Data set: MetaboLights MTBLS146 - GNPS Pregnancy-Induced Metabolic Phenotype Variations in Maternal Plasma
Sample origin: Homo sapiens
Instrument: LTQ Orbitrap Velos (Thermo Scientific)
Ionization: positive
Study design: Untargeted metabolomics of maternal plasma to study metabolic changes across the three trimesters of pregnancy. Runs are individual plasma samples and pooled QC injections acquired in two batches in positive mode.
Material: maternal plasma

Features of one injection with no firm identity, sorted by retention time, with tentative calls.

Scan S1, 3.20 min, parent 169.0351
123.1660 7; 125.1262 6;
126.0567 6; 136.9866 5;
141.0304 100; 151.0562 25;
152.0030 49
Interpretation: Best ion formula, uncertain: C5H5N4O3+. This scan alone may not settle the call.

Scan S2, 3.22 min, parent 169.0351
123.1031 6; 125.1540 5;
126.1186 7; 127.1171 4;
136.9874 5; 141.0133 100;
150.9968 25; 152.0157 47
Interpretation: The ion is C5H5N4O3+. This scan alone may not settle the call. Much of the strong signal is not assigned to this ion.

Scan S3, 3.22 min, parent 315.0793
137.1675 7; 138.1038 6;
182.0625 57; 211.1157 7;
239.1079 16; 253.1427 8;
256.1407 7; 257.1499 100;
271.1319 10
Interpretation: The ion is C10H16N2NaO8+. This scan alone may not settle the call. Much of the strong signal is not assigned to this ion.
